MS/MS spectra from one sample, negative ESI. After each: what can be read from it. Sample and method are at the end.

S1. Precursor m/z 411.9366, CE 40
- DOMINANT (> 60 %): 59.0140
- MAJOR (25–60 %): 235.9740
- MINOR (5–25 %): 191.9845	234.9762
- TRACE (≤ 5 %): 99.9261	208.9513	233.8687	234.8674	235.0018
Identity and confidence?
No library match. Ranked ion formulas (unconfirmed): C7H9Cl2N3O11P- 0.13; C6H9ClN3O12P2- 0.10. RT = 0.6 min

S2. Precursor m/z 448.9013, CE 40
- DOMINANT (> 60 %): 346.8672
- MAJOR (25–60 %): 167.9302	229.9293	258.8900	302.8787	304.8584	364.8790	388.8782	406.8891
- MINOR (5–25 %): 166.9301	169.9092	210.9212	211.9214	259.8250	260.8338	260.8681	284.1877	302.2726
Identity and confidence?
Reads as inorganic or metal-containing ion. RT = 0.6 min

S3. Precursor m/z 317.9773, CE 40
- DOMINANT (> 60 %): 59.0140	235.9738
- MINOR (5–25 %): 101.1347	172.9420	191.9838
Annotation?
Likely salt cluster ion: C6H11NO8PNaK-. A better scan would help confirm this. RT = 0.6 min

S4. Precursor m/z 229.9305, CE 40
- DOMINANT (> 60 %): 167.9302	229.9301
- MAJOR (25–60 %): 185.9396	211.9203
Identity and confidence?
Reads as inorganic or metal-containing ion. RT = 0.6 min

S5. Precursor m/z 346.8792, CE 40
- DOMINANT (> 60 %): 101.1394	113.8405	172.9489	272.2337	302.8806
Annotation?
Reads as inorganic or metal-containing ion. RT = 0.6 min

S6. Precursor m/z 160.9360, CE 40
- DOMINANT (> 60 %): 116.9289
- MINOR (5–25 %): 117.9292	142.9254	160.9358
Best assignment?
Reads as inorganic or metal-containing ion. RT = 0.7 min

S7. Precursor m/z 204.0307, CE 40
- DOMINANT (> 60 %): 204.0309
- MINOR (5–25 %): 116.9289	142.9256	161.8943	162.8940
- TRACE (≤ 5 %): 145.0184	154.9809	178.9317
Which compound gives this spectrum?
Reads as inorganic or metal-containing ion. RT = 0.7 min

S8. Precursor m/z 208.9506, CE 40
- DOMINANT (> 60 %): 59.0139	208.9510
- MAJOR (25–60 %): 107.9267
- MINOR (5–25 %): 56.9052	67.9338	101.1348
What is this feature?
Reads as inorganic or metal-containing ion. A better scan would help confirm this. RT = 0.9 min

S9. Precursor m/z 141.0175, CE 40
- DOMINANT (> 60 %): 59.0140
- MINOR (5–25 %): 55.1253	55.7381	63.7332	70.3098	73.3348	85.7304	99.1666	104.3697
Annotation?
Likely salt cluster ion: C4H6O4Na-. A better scan would help confirm this. RT = 0.9 min

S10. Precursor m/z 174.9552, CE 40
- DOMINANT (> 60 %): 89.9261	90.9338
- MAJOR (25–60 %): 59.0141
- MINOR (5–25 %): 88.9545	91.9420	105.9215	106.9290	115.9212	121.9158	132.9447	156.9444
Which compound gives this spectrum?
Reads as inorganic or metal-containing ion. RT = 0.9 min

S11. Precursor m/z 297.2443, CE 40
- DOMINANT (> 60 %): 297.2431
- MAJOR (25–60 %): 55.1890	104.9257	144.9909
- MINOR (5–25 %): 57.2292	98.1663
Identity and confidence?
Tentative composition C18H33O3-. A better scan would help confirm this. Some main peaks are unassigned, so the spectrum may be mixed. RT = 1.0 min

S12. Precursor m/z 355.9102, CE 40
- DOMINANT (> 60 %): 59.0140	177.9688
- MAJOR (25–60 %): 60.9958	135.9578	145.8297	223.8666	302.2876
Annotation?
Reads as inorganic or metal-containing ion. RT = 1.0 min

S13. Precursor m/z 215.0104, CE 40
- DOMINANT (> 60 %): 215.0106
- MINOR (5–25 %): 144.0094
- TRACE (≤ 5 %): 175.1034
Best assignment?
Ion C10H3N2O4-, likely [M-H]- of C10H4N2O4; structure open. A better scan would help confirm this. RT = 1.0 min.
Structure candidates for C10H4N2O4 [M-H]-, most likely first: pyrrolo[3,4-f]isoindole-1,3,5,7-tetrone, O=c1[nH]c(=O)c2cc3c(=O)[nH]c(=O)c3cc12, p=26%; 1,7-dihydropyrrolo[3,2-f]indole-2,3,5,6-tetrone, O=c1[nH]c2cc3[nH]c(=O)c(=O)c3cc2c1=O, p=16%; 3,5-diiminofuro[3,4-f][2]benzofuran-1,7-dione, N=c1oc(=O)c2cc3c(=O)oc(=N)c3cc12, p=5%; not listed, p=53%

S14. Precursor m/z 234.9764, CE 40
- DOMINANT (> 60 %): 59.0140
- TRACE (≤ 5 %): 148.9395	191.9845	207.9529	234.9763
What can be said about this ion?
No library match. Ranked ion formulas (unconfirmed): C6H4ClN2O6- 0.13. RT = 1.0 min

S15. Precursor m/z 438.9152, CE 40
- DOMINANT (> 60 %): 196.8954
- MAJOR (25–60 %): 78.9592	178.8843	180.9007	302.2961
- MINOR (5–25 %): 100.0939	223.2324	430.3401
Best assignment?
Reads as inorganic or metal-containing ion. A better scan would help confirm this. RT = 1.1 min

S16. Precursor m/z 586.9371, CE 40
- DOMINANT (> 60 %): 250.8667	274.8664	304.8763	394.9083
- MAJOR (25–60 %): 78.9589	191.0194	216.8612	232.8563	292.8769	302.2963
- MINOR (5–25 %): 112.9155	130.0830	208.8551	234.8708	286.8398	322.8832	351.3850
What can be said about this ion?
Reads as inorganic or metal-containing ion. RT = 1.1 min

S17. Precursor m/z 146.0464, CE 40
- DOMINANT (> 60 %): 102.0564 [C4H8NO2-]
- MAJOR (25–60 %): 128.0358 [C5H6NO3-]
- MINOR (5–25 %): 129.0215	146.0464 [C5H8NO4- precursor]
What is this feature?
Likely glutamic acid, NC(CCC(=O)O)C(=O)O (C5H9NO4, [M-H]-). Likely class: Carboxylic acids and derivatives. RT = 1.1 min.
Structure candidates for C5H9NO4 [M-H]-, most likely first: glutamic acid, NC(CCC(=O)O)C(=O)O, p=89%; not listed, p=11%

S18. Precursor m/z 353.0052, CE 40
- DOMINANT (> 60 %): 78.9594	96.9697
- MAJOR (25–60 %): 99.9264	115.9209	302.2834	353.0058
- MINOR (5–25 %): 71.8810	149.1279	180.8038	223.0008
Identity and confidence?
Ion formula C7H15O12P2-; adduct and structure open. A better scan would help confirm this. RT = 1.1 min

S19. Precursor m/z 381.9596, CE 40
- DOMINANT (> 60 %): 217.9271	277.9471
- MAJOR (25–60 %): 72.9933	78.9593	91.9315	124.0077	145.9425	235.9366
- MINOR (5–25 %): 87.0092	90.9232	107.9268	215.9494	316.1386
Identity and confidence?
Reads as inorganic or metal-containing ion. RT = 1.1 min

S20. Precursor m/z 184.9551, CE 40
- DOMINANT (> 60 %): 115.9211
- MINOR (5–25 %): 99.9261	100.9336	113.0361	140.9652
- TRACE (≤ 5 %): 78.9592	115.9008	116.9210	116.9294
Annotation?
Reads as inorganic or metal-containing ion. RT = 1.1 min

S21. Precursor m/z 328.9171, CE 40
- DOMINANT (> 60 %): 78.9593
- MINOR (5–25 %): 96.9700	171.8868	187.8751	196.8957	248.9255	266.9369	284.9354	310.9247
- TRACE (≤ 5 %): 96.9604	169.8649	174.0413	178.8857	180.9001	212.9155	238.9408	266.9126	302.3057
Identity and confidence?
Reads as inorganic or metal-containing ion. RT = 1.1 min

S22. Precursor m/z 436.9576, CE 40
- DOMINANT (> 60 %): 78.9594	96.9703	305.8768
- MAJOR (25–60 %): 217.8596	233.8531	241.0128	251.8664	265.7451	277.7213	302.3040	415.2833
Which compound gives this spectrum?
Reads as inorganic or metal-containing ion. RT = 1.1 min

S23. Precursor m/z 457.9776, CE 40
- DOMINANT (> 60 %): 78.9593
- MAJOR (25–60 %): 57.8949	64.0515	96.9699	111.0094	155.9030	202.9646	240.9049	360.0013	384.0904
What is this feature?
Reads as inorganic or metal-containing ion. RT = 1.1 min

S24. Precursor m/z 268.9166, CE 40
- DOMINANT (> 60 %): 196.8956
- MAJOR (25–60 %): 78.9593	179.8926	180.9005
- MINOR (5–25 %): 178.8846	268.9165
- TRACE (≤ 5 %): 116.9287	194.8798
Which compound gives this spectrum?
Reads as inorganic or metal-containing ion. RT = 1.1 min

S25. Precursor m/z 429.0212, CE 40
- DOMINANT (> 60 %): 96.9699 [H2O4P-]
- MAJOR (25–60 %): 78.9593 [O3P-]	259.0233 [C6H12O9P-]
- MINOR (5–25 %): 168.9911 [C3H6O6P-]
- TRACE (≤ 5 %): 138.9800 [C2H4O5P-]	174.0413	199.0031
What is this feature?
Ion C9H19O15P2-, likely [M-H]- of C9H20O15P2; structure open. Likely class: Organooxygen compounds. RT = 1.2 min.
Structure candidates for C9H20O15P2 [M-H]-, most likely first: O=C(C(O)C(O)C(O)COP(=O)(O)O)C(O)C(O)C(O)COP(=O)(O)O (in silico), p=23%; not listed, p=77%

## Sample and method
Source: Mus musculus
Mass spectrometer: Thermo Q Exactive HF hybrid Orbitrap
Preparation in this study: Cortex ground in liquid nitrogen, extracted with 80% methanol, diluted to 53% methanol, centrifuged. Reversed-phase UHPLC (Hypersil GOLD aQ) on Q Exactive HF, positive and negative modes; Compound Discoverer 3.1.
Sample metadata: material: anterior cingulate cortex; genotype: FMR1 knockout; chromatography: Reversed phase; Thermo Hypersil GOLD aQ (100 x 2.1mm,1.9um); sample source: Anterior Cingulate Cortex
Project: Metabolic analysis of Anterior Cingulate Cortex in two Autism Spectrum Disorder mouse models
